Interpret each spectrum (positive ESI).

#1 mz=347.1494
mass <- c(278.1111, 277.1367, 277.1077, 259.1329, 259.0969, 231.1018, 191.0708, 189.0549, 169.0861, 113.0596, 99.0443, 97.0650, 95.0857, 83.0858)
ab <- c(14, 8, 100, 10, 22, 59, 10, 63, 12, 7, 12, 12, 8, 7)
ann <- c(NA, NA, "C15H17O5+ (loss of C4H6O)", "C16H19O3+ (loss of C3H4O3)", "C15H15O4+ (loss of C4H8O2)", "C14H15O3+", "C11H11O3+", "C11H9O3+", "C9H13O3+", "C6H9O2+", "C5H7O2+", "C6H9O+", "C7H11+", "C6H11+")
-> Tentatively Atripliciolide isobutyrate, 4, 15-iso, C=C1CC2OC(=O)C(=C)C2C(OC(=O)C(C)C)CC2(C)OC1=CC2=O or a related isomer (C19H22O6, [M+H]+). (p = 0.57). It comes off at 295 s.

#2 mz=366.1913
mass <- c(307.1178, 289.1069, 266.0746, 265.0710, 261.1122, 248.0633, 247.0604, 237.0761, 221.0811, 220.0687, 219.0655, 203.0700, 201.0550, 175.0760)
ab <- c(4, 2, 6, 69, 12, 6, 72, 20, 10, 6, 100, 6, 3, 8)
ann <- c(NA, NA, NA, "C13H13O6+", "C15H17O4+", NA, NA, "C12H13O5+", "C12H13O4+", NA, "C12H11O4+", "C12H11O3+", NA, "C11H11O2+")
-> Ion C19H28NO6+, likely [M+NH4]+ of C19H24O6; structure open. (p = 0.85). It comes off at 286 s.

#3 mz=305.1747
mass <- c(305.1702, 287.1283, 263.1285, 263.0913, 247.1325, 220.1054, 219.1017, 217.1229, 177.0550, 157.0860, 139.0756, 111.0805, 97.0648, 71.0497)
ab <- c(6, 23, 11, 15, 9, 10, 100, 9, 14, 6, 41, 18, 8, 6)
ann <- c(NA, NA, "C15H19O4+ (loss of C3H6)", NA, "C15H19O3+ (loss of C3H6O)", NA, "C13H15O3+ (loss of C5H10O)", "C14H17O2+ (loss of C4H8O2)", "C10H9O3+", "C8H13O3+", "C8H11O2+", "C7H11O+", "C6H9O+", "C4H7O+")
-> Tentative composition C18H25O4+. (p = 0.80). It comes off at 293 s.

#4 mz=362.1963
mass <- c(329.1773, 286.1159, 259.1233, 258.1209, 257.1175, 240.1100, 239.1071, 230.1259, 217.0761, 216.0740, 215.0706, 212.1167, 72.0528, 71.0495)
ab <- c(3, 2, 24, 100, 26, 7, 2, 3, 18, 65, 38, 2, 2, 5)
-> Ion formula C20H28NO5+; adduct and structure open. A better scan would help confirm this. Some main peaks are unassigned, so the spectrum may be mixed. It comes off at 288 s.

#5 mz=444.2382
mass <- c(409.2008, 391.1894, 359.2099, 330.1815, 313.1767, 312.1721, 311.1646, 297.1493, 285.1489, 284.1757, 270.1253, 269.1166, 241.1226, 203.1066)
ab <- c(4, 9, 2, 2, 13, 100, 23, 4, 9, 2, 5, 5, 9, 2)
ann <- c(NA, "C25H27O4+ (loss of 2 H2O + NH3)", NA, NA, NA, "C20H24O3+•", "C20H23O3+", NA, "C18H21O3+", NA, NA, "C17H17O3+", "C16H17O2+", NA)
-> Ion C25H34NO6+, likely [M+NH4]+ of C25H30O6; structure open. (p = 0.81). It comes off at 291 s.

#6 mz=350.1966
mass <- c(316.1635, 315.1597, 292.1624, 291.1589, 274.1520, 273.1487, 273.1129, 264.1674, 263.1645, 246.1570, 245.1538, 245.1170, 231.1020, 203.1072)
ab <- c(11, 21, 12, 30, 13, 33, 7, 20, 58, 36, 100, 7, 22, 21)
ann <- c(NA, "C19H23O4+ (loss of H2O + NH3)", NA, "C17H23O4+ (loss of C2H5NO)", NA, "C17H21O3+ (loss of C2H7NO2)", "C16H17O4+ (loss of C3H11NO)", NA, "C16H23O3+ (loss of C3H5NO2)", NA, "C16H21O2+", "C15H17O3+", "C14H15O3+", "C13H15O2+")
-> Ion C19H28NO5+, likely [M+NH4]+ of C19H24O5; structure open. (p = 0.76). It comes off at 298 s.

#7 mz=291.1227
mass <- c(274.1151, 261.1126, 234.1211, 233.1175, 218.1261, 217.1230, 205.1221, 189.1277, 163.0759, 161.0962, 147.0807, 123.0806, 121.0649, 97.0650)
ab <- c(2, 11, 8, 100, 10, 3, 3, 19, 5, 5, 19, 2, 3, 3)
ann <- c(NA, "C15H17O4+ (loss of CH2O)", NA, "C14H17O3+ (loss of C2H2O2)", NA, NA, NA, "C13H17O+", "C10H11O2+", "C11H13O+", "C10H11O+", NA, NA, NA)
-> Ion C16H19O5+, likely [M+H]+ of C16H18O5; structure open. A better scan would help confirm this. (p = 0.86). It comes off at 284 s.

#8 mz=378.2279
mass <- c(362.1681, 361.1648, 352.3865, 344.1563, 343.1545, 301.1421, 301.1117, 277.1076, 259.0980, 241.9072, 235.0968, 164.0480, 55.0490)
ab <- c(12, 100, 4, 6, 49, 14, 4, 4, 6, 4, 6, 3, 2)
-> Ion formula C21H32NO5+; adduct and structure open. A better scan would help confirm this. Some main peaks are unassigned, so the spectrum may be mixed. It comes off at 298 s.

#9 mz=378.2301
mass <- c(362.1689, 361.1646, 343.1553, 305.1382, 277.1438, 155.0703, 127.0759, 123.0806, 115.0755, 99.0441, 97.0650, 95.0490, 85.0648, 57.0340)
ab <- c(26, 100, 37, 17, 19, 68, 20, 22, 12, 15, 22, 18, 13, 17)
ann <- c(NA, NA, NA, "C17H21O5+ (loss of C4H11N)", "C16H21O4+", "C8H11O3+", "C7H11O2+", NA, "C6H11O2+", "C5H7O2+", "C6H9O+", "C6H7O+", "C5H9O+", "C3H5O+")
-> Tentative composition C21H32NO5+. A better scan would help confirm this. (p = 0.83). It comes off at 300 s.

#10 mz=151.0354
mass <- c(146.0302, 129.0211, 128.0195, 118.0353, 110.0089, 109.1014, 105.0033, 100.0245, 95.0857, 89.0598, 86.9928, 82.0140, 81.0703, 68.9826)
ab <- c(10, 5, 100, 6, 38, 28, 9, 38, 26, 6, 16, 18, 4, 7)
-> Likely magnesium adduct ion: MgC5H7N2O2+. (p = 0.79). It comes off at 305 s.

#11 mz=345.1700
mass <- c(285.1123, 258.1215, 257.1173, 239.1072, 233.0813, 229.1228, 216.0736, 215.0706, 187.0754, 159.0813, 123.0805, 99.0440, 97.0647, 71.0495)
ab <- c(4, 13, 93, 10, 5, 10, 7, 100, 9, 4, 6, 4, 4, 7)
ann <- c(NA, NA, "C16H17O3+ (loss of C4H8O2)", "C16H15O2+", "C13H13O4+", "C15H17O2+", NA, "C13H11O3+", "C12H11O2+", "C11H11O+", NA, "C5H7O2+", "C6H9O+", "C4H7O+")
-> Ion C20H25O5+, likely [M+H]+ of C20H24O5; structure open. (p = 0.90). It comes off at 287 s.
Chance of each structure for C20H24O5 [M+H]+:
  CC(C)=CCC(OC(=O)C(C)C)c1coc(-c2cc(O)ccc2O)c1 (20%)
  none of these (80%)

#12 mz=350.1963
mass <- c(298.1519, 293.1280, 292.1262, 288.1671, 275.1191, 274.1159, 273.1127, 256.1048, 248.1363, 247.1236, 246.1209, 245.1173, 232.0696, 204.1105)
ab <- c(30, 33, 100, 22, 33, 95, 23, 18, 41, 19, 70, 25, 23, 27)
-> Ion formula C19H28NO5+; adduct and structure open. A better scan would help confirm this. Some main peaks are unassigned, so the spectrum may be mixed. It comes off at 293 s.

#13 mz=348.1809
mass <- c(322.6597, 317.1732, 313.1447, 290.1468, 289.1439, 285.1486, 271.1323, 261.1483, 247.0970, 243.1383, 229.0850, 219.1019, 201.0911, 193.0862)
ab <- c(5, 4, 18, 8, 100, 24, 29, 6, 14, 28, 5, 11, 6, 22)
ann <- c(NA, NA, "C19H21O4+ (loss of H2O + NH3)", NA, "C17H21O4+ (loss of C2H5NO)", "C18H21O3+ (loss of CH5NO2)", "C17H19O3+ (loss of C2H7NO2)", "C16H21O3+ (loss of C3H5NO2)", "C14H15O4+", "C16H19O2+", NA, "C13H15O3+", "C13H13O2+", "C11H13O3+")
-> Ion C19H26NO5+, likely [M+NH4]+ of C19H22O5; structure open. (p = 0.87). It comes off at 308 s.

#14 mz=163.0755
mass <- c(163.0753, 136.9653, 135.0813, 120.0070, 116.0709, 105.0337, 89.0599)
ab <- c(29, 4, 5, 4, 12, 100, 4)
ann <- c("C10H11O2+ precursor", NA, "C9H11O+ (loss of CO)", NA, NA, "C7H5O+ (loss of C3H6O)", NA)
-> Ion C10H11O2+, likely [M+H]+ of C10H10O2; structure open. A better scan would help confirm this. (p = 0.82). It comes off at 309 s.
Chance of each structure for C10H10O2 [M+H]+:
  Allyl benzoate, C=CCOC(=O)c1ccccc1 (23%)
  1-hexa-1,3,5-triynoxybutan-2-ol, C#CC#CC#COCC(O)CC (8%)
  1-(7-methoxycyclohepta-1,3,4,6-tetraen-1-yl)ethanone, COC1=CC=C=CC=C1C(C)=O (8%)
  none of these (61%)

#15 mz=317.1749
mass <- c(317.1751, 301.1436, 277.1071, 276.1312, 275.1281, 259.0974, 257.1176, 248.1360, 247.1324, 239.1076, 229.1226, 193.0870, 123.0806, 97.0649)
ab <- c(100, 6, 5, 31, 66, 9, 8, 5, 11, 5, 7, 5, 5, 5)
ann <- c("C19H25O4+ precursor", "C18H21O4+ (loss of CH4)", NA, NA, "C16H19O4+ (loss of C3H6)", "C15H15O4+ (loss of C4H10)", "C16H17O3+ (loss of C3H8O)", NA, "C15H19O3+ (loss of C4H6O)", "C16H15O2+ (loss of C3H10O2)", "C15H17O2+ (loss of C4H8O2)", "C11H13O3+", NA, "C6H9O+")
-> Ion C19H25O4+, likely [M+H]+ of C19H24O4; structure open. (p = 0.76). It comes off at 310 s.

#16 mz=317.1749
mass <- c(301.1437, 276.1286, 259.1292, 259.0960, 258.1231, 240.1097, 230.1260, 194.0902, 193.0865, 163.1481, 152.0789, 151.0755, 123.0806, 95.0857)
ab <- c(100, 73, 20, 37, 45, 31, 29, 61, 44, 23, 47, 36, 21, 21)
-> Ion formula C19H25O4+; adduct and structure open. A better scan would help confirm this. It comes off at 305 s.

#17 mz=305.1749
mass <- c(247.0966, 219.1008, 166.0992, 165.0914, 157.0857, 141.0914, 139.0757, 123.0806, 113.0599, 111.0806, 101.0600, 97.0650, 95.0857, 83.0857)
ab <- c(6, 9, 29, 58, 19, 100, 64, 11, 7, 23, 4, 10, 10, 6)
ann <- c("C14H15O4+ (loss of C4H10)", "C13H15O3+ (loss of C5H10O)", "C10H14O2+•", "C10H13O2+", "C8H13O3+", "C8H13O2+", "C8H11O2+", NA, "C6H9O2+", "C7H11O+", "C5H9O2+", "C6H9O+", "C7H11+", "C6H11+")
-> Ion C18H25O4+, likely [M+H]+ of C18H24O4; structure open. (p = 0.78). It comes off at 307 s.

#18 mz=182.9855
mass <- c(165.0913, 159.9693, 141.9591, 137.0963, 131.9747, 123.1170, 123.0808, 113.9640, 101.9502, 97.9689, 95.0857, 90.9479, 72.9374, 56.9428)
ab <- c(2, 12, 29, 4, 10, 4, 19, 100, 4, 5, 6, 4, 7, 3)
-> Likely inorganic or metal-containing ion. (p = 0.80). It comes off at 302 s.

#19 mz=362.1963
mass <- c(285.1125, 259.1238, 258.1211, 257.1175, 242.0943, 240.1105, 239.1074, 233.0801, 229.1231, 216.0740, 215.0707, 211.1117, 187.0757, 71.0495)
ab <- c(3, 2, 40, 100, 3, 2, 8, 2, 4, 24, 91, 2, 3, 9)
ann <- c(NA, NA, NA, "C16H17O3+", NA, NA, NA, NA, NA, NA, "C13H11O3+", NA, NA, "C4H7O+")
-> Ion C20H28NO5+, likely [M+NH4]+ of C20H24O5; structure open. (p = 0.85). It comes off at 287 s.
Chance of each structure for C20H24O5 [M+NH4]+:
  CC(C)=CCC(OC(=O)C(C)C)c1coc(-c2cc(O)ccc2O)c1 (10%)
  none of these (90%)

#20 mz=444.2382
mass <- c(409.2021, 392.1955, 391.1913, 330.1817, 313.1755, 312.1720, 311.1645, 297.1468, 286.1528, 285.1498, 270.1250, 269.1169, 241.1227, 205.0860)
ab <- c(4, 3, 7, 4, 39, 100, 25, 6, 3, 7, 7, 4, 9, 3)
ann <- c(NA, NA, "C25H27O4+ (loss of 2 H2O + NH3)", NA, NA, "C20H24O3+•", "C20H23O3+", NA, NA, "C18H21O3+", NA, NA, "C16H17O2+", NA)
-> Ion C25H34NO6+, likely [M+NH4]+ of C25H30O6; structure open. (p = 0.80). It comes off at 291 s.

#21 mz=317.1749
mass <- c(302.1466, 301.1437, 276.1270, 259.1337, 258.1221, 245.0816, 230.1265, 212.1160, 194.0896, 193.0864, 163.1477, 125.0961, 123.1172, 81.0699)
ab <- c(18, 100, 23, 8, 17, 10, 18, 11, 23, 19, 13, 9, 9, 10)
ann <- c(NA, "C18H21O4+ (loss of CH4)", NA, "C16H19O3+ (loss of C3H6O)", NA, "C14H13O4+ (loss of C5H12)", NA, NA, NA, "C11H13O3+", "C12H19+", "C8H13O+", "C9H15+", "C6H9+")
-> Ion C19H25O4+, likely [M+H]+ of C19H24O4; structure open. A better scan would help confirm this. (p = 0.85). It comes off at 306 s.
Chance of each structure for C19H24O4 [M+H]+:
  CC1CCCC2(C)C1=C(O)C(=O)c1cc(C(C)C)c(O)c(O)c12 (11%)
  none of these (89%)

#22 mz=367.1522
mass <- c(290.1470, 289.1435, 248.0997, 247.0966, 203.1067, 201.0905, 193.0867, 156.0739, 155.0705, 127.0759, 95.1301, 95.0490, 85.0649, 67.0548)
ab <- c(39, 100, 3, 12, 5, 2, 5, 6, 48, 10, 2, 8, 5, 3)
ann <- c(NA, "C17H21O4+ (loss of C3H3NaO)", NA, "C14H15O4+", "C13H15O2+", NA, "C11H13O3+", NA, "C8H11O3+", "C7H11O2+", NA, "C6H7O+", "C5H9O+", NA)
-> Tentative composition C20H24NaO5+. Another ion of the same compound would help confirm this. (p = 0.70). It comes off at 300 s.

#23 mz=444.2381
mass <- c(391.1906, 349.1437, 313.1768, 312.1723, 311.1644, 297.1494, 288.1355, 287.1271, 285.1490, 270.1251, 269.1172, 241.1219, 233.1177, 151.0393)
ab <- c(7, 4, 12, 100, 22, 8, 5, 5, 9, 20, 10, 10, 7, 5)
ann <- c("C25H27O4+ (loss of 2 H2O + NH3)", "C22H21O4+ (loss of C3H13NO2)", NA, "C20H24O3+•", "C20H23O3+", "C19H21O3+", NA, "C17H19O4+", "C18H21O3+", "C17H18O3+•", "C17H17O3+", "C16H17O2+", "C14H17O3+", "C8H7O3+")
-> Ion C25H34NO6+, likely [M+NH4]+ of C25H30O6; structure open. (p = 0.80). It comes off at 299 s.

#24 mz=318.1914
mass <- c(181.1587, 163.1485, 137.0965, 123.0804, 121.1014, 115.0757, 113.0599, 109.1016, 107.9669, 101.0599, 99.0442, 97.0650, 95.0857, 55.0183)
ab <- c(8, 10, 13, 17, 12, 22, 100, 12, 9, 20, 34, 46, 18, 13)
ann <- c("C12H21O+", "C12H19+", "C9H13O+", NA, "C9H13+", "C6H11O2+", "C6H9O2+", "C8H13+", NA, "C5H9O2+", "C5H7O2+", "C6H9O+", "C7H11+", "C3H3O+")
-> Ion C15H28NO6+, likely [M+NH4]+ of C15H24O6; structure open. (p = 0.88). It comes off at 290 s.

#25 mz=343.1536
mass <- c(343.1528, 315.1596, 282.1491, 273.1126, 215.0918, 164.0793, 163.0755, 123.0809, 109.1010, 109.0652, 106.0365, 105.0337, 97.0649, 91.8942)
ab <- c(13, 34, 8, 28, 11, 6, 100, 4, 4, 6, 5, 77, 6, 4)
ann <- c("C20H23O5+ precursor", "C19H23O4+ (loss of CO)", NA, "C16H17O4+ (loss of C4H6O)", "C10H15O5+", NA, "C10H11O2+", NA, "C8H13+", "C7H9O+", NA, "C7H5O+", "C6H9O+", NA)
-> Likely Di(propylene glycol) dibenzoate, CC(COCC(C)OC(=O)c1ccccc1)OC(=O)c1ccccc1 or a close isomer (C20H22O5, [M+H]+). (p = 0.77). It comes off at 304 s.
Chance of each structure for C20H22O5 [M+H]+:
  Di(propylene glycol) dibenzoate, CC(COCC(C)OC(=O)c1ccccc1)OC(=O)c1ccccc1 (27%)
  2-(2-benzoyloxypropoxy)propyl benzoate, CC(COC(=O)c1ccccc1)OCC(C)OC(=O)c1ccccc1 (13%)
  3-(3-benzoyloxypropoxy)propyl benzoate, O=C(OCCCOCCCOC(=O)c1ccccc1)c1ccccc1 (6%)
  none of these (54%)

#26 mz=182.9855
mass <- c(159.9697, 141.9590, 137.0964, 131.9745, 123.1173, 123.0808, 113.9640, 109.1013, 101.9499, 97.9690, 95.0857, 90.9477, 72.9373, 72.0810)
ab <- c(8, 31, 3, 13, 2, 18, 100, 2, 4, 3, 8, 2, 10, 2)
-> Likely inorganic or metal-containing ion. (p = 0.80). It comes off at 311 s.

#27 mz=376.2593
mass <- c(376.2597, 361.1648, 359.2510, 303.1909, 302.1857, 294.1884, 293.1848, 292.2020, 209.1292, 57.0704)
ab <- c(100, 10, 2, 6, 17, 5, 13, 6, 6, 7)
ann <- c("C21H34N3O3+ precursor", NA, NA, NA, "C17H24N3O2+ (loss of C4H10O)", NA, NA, "C16H26N3O2+ (loss of C5H8O)", "C11H17N2O2+", "C4H9+")
-> Ion C21H34N3O3+, likely [M+H]+ of C21H33N3O3; structure open. A better scan would help confirm this. (p = 0.90). It comes off at 294 s.
Chance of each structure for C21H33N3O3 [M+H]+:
  CC(C)(C)C(=O)Nc1cc(NC(=O)C(C)(C)C)cc(NC(=O)C(C)(C)C)c1 (45%)
  N-[3,5-bis(2-methylbutanoylamino)phenyl]-2-methylbutanamide, CCC(C)C(=O)Nc1cc(NC(=O)C(C)CC)cc(NC(=O)C(C)CC)c1 (8%)
  CC(C)(C)C(=O)Nc1ccc(NC(=O)C(C)(C)C)c(NC(=O)C(C)(C)C)c1 (3%)
  none of these (44%)

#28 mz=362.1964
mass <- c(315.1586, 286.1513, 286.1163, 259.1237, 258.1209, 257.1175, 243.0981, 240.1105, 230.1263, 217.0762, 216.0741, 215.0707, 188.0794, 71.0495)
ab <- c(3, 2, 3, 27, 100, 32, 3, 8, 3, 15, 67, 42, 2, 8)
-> Ion formula C20H28NO5+; adduct and structure open. A better scan would help confirm this. Some main peaks are unassigned, so the spectrum may be mixed. It comes off at 287 s.

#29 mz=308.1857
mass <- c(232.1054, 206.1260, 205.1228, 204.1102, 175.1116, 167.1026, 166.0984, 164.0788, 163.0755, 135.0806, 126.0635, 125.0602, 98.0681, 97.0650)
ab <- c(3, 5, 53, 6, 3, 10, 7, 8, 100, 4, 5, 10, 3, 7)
ann <- c(NA, NA, "C13H17O2+", NA, NA, NA, NA, NA, "C10H11O2+", NA, NA, "C7H9O2+", NA, "C6H9O+")
-> Ion C17H26NO4+, likely [M+NH4]+ of C17H22O4; structure open. (p = 0.74). It comes off at 289 s.

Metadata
Organism: Homo sapiens
Instrument: Q Exactive
Method: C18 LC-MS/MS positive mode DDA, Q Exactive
Treatment: peroxymonosulfate bleaching
Material: tooth crown (enamel and dentin)
Study: phase 3 300 human teeth samples
Keywords: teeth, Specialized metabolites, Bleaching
